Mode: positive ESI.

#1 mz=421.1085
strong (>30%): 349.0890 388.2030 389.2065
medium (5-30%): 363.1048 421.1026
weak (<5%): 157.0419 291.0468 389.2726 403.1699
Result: C18H22NaO10+; most likely C18H22O10 as [M+Na]+. No structure assigned. This ion alone may not settle the call. RT = 10.0 min.
Peak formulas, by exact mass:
- m/z 291.0468 C12H12NaO7+
- m/z 349.0890 C15H18NaO8+
- m/z 363.1048 C16H20NaO8+

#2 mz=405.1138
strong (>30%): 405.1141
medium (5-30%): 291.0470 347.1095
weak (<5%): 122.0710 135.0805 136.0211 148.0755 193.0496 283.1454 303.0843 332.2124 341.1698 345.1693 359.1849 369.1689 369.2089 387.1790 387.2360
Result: C18H22NaO9+; most likely C18H22O9 as [M+Na]+. No structure assigned. RT = 10.2 min.
Peak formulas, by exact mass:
- m/z 291.0470 C12H12NaO7+
- m/z 347.1095 C16H20NaO7+
- m/z 405.1141 C18H22NaO9+ precursor

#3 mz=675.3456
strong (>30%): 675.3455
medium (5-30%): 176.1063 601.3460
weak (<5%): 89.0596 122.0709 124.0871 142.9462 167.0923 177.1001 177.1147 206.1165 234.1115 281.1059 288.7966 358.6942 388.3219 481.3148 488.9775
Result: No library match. Formula: undetermined. Losses from the precursor: C2H2O3 to 601.3460. Small ions: 167.0923 C7H11N4O+, 122.0709 C6H8N3+. RT = 7.4 min

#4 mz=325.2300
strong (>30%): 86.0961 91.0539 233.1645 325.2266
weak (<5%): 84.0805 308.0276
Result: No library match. Candidate ion formulas, none certain: C18H33N2OS+ 0.09. Small ions: 91.0539 C7H7+, 86.0961 C5H12N+. Often a marker: 91.0539 (benzyl or tropylium), 86.0961 (leucine or isoleucine immonium); isomers are possible. RT = 8.1 min

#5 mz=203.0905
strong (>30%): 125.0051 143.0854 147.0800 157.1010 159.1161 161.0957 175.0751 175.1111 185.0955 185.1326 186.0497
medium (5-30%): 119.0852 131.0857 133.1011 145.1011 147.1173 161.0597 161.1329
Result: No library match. Formula: undetermined. Small ions: 157.1010 C12H13+, 145.1011 C11H13+, 143.0854 C11H11+, 133.1011 C10H13+, 119.0852 C9H11+. RT = 10.0 min

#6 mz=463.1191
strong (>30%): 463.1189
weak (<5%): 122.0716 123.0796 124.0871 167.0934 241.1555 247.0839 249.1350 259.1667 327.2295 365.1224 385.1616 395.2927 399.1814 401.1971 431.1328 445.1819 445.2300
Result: Composition C20H24NaO11+; not identified further. This ion alone may not settle the call. RT = 9.5 min

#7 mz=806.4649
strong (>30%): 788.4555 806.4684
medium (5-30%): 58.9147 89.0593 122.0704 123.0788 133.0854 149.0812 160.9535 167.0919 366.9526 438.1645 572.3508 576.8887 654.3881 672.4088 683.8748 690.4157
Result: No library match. Formula: undetermined. Losses from the precursor: H2O to 788.4555. Small ions: 167.0919 C7H11N4O+, 133.0854 C6H13O3+, 89.0593 C4H9O2+. Often a marker: 133.0854 (polyethylene glycol unit), 89.0593 (polyethylene glycol unit); isomers are possible. RT = 9.9 min

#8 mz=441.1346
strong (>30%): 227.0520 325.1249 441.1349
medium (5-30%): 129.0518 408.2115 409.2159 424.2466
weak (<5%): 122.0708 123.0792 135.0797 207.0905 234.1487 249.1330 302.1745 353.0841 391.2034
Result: C18H26NaO11+; most likely C18H26O11 as [M+Na]+. No structure assigned. This ion alone may not settle the call. RT = 8.7 min.
Peak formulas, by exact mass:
- m/z 129.0518 C4H10NaO3+
- m/z 227.0520 C8H12NaO6+
- m/z 325.1249 C14H22NaO7+
- m/z 441.1349 C18H26NaO11+ precursor

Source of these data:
Source given for the study: environmental samples
Mass spectrometer: LTQ Orbitrap Elite
Preparation in this study: 1 L bulk water filtered (0.2 um), dissolved organic matter extracted by solid phase extraction on PPL (200 mg); LTQ Orbitrap Elite LC-MS.
Material: bulk seawater dissolved organic matter
Extract: solid phase extraction, PPL 200 mg
Study: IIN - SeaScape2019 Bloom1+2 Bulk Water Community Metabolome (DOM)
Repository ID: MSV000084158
